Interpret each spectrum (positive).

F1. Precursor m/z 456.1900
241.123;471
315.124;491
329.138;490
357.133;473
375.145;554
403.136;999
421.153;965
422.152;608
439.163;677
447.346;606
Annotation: Mass differences fit NH3 to 439.163, H2O + NH3 to 421.153. Retention time: 4.5 min.

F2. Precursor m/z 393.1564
227.107;163 "C15H15O2+"
269.117;150 "C17H17O3+"
283.133;148 "C18H19O3+"
329.140;177 "C19H21O5+"
347.153;161
357.135;154 "C20H21O6+"
375.149;320
376.139;210
377.163;157
393.154;999 "C20H25O8+ precursor"
Annotation: Ion formula probably C20H25O8+. This scan alone may not settle the call. Retention time: 4.5 min.

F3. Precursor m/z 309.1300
203.106;343 "C13H15O2+"
245.118;291 "C15H17O3+"
246.112;315
248.128;336
264.120;324
265.155;306
291.125;431
292.119;684
292.156;420
309.134;999 "C16H21O6+ precursor"
Annotation: Ion formula probably C16H21O6+. Retention time: 4.5 min.

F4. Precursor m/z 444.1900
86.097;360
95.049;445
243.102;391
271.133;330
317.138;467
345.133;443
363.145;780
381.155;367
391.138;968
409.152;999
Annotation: Mass differences fit H2O + NH3 to 409.152. Low-mass fragments fit 86.097 C5H12N+. Commonly read as 86.097 (leucine or isoleucine immonium), though other structures fit. Retention time: 4.5 min.

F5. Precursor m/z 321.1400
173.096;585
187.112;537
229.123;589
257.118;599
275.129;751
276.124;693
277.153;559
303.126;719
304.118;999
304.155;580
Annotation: Reads as metal adduct ion. Retention time: 4.5 min.

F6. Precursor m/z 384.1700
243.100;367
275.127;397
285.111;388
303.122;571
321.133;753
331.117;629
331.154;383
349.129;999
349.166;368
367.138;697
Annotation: Probably not a sample metabolite as such: calcium adduct ion, CaC18H29N2O3Na+. Retention time: 4.5 min.

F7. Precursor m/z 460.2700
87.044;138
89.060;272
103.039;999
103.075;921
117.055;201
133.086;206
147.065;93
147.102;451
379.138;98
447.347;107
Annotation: Low-mass fragments fit 117.055 C5H9O3+, 103.039 C4H7O3+, 89.060 C4H9O2+, 87.044 C4H7O2+. Commonly read as 89.060 (polyethylene glycol unit), though other structures fit. Candidate ion formulas, none certain: C26H38NO6+, score 0.30. Retention time: 4.5 min.

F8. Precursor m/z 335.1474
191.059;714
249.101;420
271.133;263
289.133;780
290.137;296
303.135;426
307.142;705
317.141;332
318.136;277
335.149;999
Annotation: Reads as metal adduct ion. Retention time: 4.6 min.

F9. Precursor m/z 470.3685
100.112;173 "C6H14N+"
182.154;41 "C11H20NO+"
209.165;218 "C12H21N2O+"
210.149;182 "C12H20NO2+"
226.192;77 "C12H24N3O+"
336.228;75
435.333;261 "C24H43N4O3+"
436.336;90
453.344;999 "C24H45N4O4+"
454.347;387
Annotation: Tentatively O=C1CCCCC(=O)NCCCCCCNC(=O)CCCCC(=O)NCCCCCCN1 (C24H44N4O4, [M+NH4]+). Retention time: 4.6 min.
Ranked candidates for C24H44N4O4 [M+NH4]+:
O=C1CCCCC(=O)NCCCCCCNC(=O)CCCCC(=O)NCCCCCCN1, p=66%
none of these, p=34%

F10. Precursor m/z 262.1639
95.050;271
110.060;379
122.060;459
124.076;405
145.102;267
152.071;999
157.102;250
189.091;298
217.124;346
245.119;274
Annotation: Ion formula probably C12H24NO5+. This scan alone may not settle the call. Retention time: 4.6 min.

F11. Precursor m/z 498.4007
100.112;193
182.154;51 "C11H20NO+"
209.165;231
210.149;201 "C12H20NO2+"
226.192;86
336.228;84
435.333;259 "C23H47O7+"
436.336;99
453.344;999 "C23H49O8+"
454.347;377
Annotation: Ion formula probably C25H56NO8+. The call may need more than this one scan. Retention time: 4.6 min.

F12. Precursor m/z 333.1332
107.086;135 "C8H11+"
157.101;121 "C12H13+"
171.117;134 "C13H15+"
173.096;142 "C12H13O+"
185.096;122 "C13H13O+"
287.129;157 "C17H19O4+"
301.116;222
315.128;141
316.155;155
333.133;999 "C18H21O6+ precursor"
Annotation: Likely formula C18H20O6 ([M+H]+, ion C18H21O6+). Retention time: 4.7 min.

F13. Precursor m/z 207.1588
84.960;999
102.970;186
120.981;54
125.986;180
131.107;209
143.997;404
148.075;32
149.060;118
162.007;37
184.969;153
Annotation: Ion formula probably C10H23O4+. This scan alone may not settle the call. Much of the strong signal is not assigned to this ion. Retention time: 4.7 min.

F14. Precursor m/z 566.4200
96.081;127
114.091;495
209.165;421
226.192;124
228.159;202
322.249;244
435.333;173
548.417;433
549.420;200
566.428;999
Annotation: Low-mass fragments fit 96.081 C6H10N+. Retention time: 4.7 min.

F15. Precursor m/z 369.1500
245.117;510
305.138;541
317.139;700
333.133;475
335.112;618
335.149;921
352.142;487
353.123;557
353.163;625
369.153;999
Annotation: Reads as metal adduct ion. Retention time: 4.7 min.

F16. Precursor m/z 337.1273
217.123;197 "C14H17O2+"
273.112;232 "C16H17O4+"
275.127;235 "C16H19O4+"
315.118;319
319.123;238
319.152;251
320.115;199
320.150;343
321.134;366
337.127;999 "C17H21O7+ precursor"
Annotation: Ion formula probably C17H21O7+. This scan alone may not settle the call. Retention time: 4.8 min.

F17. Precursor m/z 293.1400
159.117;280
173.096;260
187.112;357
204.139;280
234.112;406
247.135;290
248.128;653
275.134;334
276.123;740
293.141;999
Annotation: Mass differences fit CH2O2 to 247.135. Low-mass fragments fit 159.117 C12H15+. Retention time: 4.8 min.

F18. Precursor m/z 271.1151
95.085;19 "C7H11+"
109.065;20 "C7H9O+"
111.044;30 "C6H7O2+"
119.086;20 "C9H11+"
167.107;27 "C10H15O2+"
193.086;24 "C11H13O3+"
225.077;45
237.113;27
255.122;31
271.115;999 "C11H20NaO6+ precursor"
Annotation: Likely formula C11H20O6 ([M+Na]+, ion C11H20NaO6+). Retention time: 4.8 min.

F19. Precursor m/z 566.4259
96.081;130 "C6H10N+"
114.091;472 "C6H12NO+"
209.165;386 "C12H21N2O+"
226.191;115 "C12H24N3O+"
228.160;166 "C12H22NO3+"
322.248;260 "C18H32N3O2+"
435.333;201 "C24H43N4O3+"
548.417;419 "C30H54N5O4+"
549.420;185
566.428;999 "C30H56N5O5+ precursor"
Annotation: Tentatively O=C1CCCCCNC(=O)CCCCCNC(=O)CCCCCNC(=O)CCCCCNC(=O)CCCCCN1 (C30H55N5O5, [M+H]+). Retention time: 4.9 min.
Ranked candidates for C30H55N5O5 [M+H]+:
O=C1CCCCCNC(=O)CCCCCNC(=O)CCCCCNC(=O)CCCCCNC(=O)CCCCCN1, p=58%
none of these, p=42%

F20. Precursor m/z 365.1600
156.102;241
213.127;228 "C15H17O+"
255.138;232 "C17H19O2+"
301.143;386 "C18H21O4+"
319.154;241 "C18H23O5+"
329.138;228 "C19H21O5+"
343.112;492
347.151;386 "C19H23O6+"
348.146;438
365.159;999 "C19H25O7+ precursor"
Annotation: Likely formula C19H24O7 ([M+H]+, ion C19H25O7+). Retention time: 4.9 min.

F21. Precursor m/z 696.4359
87.044;211 "C4H7O2+"
89.060;999 "C4H9O2+ from *CCOCCO"
90.063;22
117.091;23
131.070;31
133.086;769 "C6H13O3+ from *CCOCCOCCO"
134.089;62
175.097;26
177.112;247 "C8H17O4+ from *CCOCCOCCOCCO"
578.391;20
Annotation: [M+NH4]+ of C30H62O16, probably HO-PEG15-OH, OCCOCCOCCOCCOCCOCCOCCOCCOCCOCCOCCOCCOCCOCCOCCO. Retention time: 4.9 min.
Ranked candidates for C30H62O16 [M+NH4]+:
HO-PEG15-OH, OCCOCCOCCOCCOCCOCCOCCOCCOCCOCCOCCOCCOCCOCCOCCO, p=89%
none of these, p=11%

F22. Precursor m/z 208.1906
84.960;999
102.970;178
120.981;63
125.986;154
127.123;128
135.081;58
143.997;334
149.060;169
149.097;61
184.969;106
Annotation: Reads as inorganic or metal-containing ion. This scan alone may not settle the call. Retention time: 4.9 min.

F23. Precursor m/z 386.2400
103.075;474 "C5H11O2+"
117.055;999 "C5H9O3+"
118.058;73
147.101;160 "C7H15O3+"
161.081;98 "C7H13O4+"
287.126;88
305.138;133
333.132;124
351.144;177
386.238;191 "C16H36NO9+ precursor"
Annotation: [M+NH4]+ of C16H32O9; a weak lead is COCCOCCOCCOCCOCCOCCOCC(=O)OC or something close to it. Retention time: 4.9 min.
Ranked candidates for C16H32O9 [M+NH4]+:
COCCOCCOCCOCCOCCOCCOCC(=O)OC, p=35%
COCCOCCOCCOCCOCCOCCOCCC(=O)O, p=5%
none of these, p=60%

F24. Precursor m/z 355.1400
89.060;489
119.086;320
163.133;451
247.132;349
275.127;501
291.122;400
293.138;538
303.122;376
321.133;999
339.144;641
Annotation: Probably not a sample metabolite as such: calcium adduct ion, CaC14H28O6Na+. Retention time: 4.9 min.

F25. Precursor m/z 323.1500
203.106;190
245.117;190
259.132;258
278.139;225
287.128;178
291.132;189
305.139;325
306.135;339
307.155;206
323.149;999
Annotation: Probably not a sample metabolite as such: calcium adduct ion, CaC14H28O4Na+. Retention time: 4.9 min.

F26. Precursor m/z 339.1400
173.096;352 "C12H13O+"
229.121;298 "C13H18NaO2+"
259.132;304 "C14H20NaO3+"
275.127;369 "C14H20NaO4+"
303.122;340
305.137;363
321.134;381
322.130;439
323.148;420
339.143;999 "C15H24NaO7+ precursor"
Annotation: Ion formula probably C15H24NaO7+. The call may need more than this one scan. Retention time: 4.9 min.

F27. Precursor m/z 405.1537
95.049;84 "C6H7O+"
109.065;71 "C7H9O+"
114.091;130
295.132;89 "C19H19O3+"
341.139;82 "C20H21O5+"
343.153;82 "C20H23O5+"
359.149;104 "C20H23O6+"
387.145;163 "C21H23O7+"
388.138;95
405.153;999 "C21H25O8+ precursor"
Annotation: Ion formula probably C21H25O8+. Retention time: 4.9 min.

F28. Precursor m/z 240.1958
86.060;133 "C4H8NO+"
87.044;261 "C4H7O2+"
98.060;73 "C5H8NO+"
104.071;999 "C4H10NO2+"
116.071;114 "C5H10NO2+"
170.118;91 "C9H16NO2+"
172.133;533 "C9H18NO2+"
173.137;92
181.047;138
240.196;746 "C14H26NO2+ precursor"
Annotation: Likely formula C14H25NO2 ([M+H]+, ion C14H26NO2+). Retention time: 4.9 min.
Ranked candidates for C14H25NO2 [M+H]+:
CC(C)=CCN(CC=C(C)C)CCCC(=O)O (in silico), p=11%
none of these, p=89%

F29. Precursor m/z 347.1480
199.111;122 "C14H15O+"
229.144;142
241.122;148 "C16H17O2+"
283.133;153 "C18H19O3+"
301.143;184 "C18H21O4+"
316.189;228
329.140;167 "C19H21O5+"
329.191;155
330.136;130
347.149;999 "C19H23O6+ precursor"
Annotation: Likely formula C19H22O6 ([M+H]+, ion C19H23O6+). Retention time: 4.9 min.

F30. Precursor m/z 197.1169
107.086;330 "C8H11+"
124.076;361
133.101;322 "C10H13+"
135.117;484 "C10H15+"
137.096;140 "C9H13O+"
161.096;282 "C11H13O+"
174.985;127
179.107;925 "C11H15O2+"
180.110;142
197.117;999 "C11H17O3+ precursor"
Annotation: [M+H]+ of C11H16O3, probably Loliolide, CC1(C)CC(O)CC2(C)OC(=O)C=C12. Retention time: 4.9 min.
Ranked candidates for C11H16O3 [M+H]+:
Loliolide, CC1(C)CC(O)CC2(C)OC(=O)C=C12, p=82%
none of these, p=18%

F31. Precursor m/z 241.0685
93.070;182 "C7H9+"
99.044;162 "C5H7O2+"
123.081;228 "C8H11O+"
135.080;161
159.066;288 "C7H11O4+"
165.091;177
181.047;999 "C7H10NaO4+"
197.131;297
223.133;293
241.068;635 "C9H14NaO6+ precursor"
Annotation: [M+Na]+ of C9H14O6; a weak lead is triacetin, CC(=O)OCC(COC(C)=O)OC(C)=O or something close to it. Retention time: 5.0 min.
Ranked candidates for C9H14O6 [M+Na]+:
triacetin, CC(=O)OCC(COC(C)=O)OC(C)=O, p=31%
none of these, p=69%

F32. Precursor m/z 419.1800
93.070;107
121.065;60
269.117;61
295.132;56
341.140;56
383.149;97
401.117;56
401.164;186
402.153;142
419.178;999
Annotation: Mass differences fit NH3 to 402.153. Low-mass fragments fit 93.070 C7H9+. Retention time: 5.0 min.

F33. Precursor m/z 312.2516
168.138;210 "C10H18NO+"
186.149;999 "C10H20NO2+"
187.152;162
189.091;116
276.232;528 "C18H30NO+"
277.143;146
277.235;120
294.242;420 "C18H32NO2+"
295.117;161
312.253;213 "C18H34NO3+ precursor"
Annotation: Likely formula C18H33NO3 ([M+H]+, ion C18H34NO3+). Retention time: 5.0 min.

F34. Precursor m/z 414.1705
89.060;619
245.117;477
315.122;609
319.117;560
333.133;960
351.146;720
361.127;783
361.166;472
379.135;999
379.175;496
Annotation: Reads as metal adduct ion. Retention time: 5.0 min.

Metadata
Source given for the study: environmental samples
Acquired on: Q Exactive
Preparation in this study: Seawater extracted on PPL solid-phase cartridges, eluted with methanol; LC-MS/MS in positive mode on a Q Exactive.
Study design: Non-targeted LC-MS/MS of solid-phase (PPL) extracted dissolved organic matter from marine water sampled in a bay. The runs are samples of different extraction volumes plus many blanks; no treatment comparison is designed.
Method: positive mode
Extract: PPL solid-phase extraction
Material: seawater dissolved organic matter
Data set: Marine DOM Hawaii K-Bay Survey
